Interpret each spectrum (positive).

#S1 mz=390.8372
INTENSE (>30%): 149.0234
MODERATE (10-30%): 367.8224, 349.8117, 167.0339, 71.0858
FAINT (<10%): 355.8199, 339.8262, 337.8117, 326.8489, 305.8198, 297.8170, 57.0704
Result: No formula scored well. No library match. RT 12.1 min.

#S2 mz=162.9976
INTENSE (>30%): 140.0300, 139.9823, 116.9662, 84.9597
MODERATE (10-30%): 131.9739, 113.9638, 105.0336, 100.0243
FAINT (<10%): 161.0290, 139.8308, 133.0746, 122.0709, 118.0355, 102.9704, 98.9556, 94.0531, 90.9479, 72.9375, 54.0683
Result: Likely inorganic or metal-containing ion. RT 5.3 min.

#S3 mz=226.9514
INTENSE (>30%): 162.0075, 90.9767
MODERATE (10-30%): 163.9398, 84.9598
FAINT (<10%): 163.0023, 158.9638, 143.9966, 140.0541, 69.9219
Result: Likely salt cluster ion: C3HO4F3Na3+. RT 2.4 min.

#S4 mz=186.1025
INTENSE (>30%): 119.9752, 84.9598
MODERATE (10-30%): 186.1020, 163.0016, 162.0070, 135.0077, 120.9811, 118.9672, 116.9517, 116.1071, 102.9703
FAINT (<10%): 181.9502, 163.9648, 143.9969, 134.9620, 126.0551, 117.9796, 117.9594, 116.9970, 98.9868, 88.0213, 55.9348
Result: No formula scored well. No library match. RT 5.5 min.

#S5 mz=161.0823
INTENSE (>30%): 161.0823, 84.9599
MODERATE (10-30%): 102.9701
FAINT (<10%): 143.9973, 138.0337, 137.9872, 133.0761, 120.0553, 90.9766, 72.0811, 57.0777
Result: Best ion formula, uncertain: C8H9N4+. RT 5.0 min.

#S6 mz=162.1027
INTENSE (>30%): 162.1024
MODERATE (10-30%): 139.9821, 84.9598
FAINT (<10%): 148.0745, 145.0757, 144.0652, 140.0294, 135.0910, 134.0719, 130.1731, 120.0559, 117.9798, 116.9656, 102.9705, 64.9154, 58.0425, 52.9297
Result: Likely inorganic or metal-containing ion. A better scan would help confirm this. RT 6.0 min.

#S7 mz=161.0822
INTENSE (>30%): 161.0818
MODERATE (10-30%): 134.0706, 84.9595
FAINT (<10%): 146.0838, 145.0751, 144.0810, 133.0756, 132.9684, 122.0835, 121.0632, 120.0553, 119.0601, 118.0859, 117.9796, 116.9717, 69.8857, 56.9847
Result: The ion is C8H9N4+. A better scan would help confirm this. RT 6.0 min.

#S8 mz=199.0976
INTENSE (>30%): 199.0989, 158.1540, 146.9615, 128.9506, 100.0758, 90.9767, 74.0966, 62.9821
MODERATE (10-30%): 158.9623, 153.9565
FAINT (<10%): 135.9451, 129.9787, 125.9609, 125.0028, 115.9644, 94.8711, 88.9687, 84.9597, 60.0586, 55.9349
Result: No formula scored well. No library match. RT 6.1 min.

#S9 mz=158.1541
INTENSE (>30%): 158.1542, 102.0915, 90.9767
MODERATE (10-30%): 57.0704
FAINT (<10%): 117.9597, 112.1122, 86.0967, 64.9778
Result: C9H20NO+; most likely C9H19NO as [M+H]+. No structure assigned. RT 7.7 min.

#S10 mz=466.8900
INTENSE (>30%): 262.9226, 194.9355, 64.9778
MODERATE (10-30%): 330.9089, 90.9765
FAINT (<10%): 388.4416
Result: Likely inorganic or metal-containing ion. RT 6.0 min.

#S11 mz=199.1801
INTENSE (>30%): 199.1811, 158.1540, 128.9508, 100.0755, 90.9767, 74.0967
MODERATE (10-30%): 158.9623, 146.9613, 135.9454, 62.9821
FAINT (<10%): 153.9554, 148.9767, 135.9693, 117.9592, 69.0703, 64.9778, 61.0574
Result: Best ion formula, uncertain: C11H23N2O+. RT 7.0 min.

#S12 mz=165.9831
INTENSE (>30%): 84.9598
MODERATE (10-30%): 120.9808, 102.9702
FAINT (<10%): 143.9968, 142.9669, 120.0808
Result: Likely inorganic or metal-containing ion. RT 12.2 min.

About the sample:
MS platform: Q Exactive
Sample metadata: method: C18 reversed-phase, positive mode, Q Exactive; run type: blank
Dataset: SEED - Hyperbaric
Tags: stool
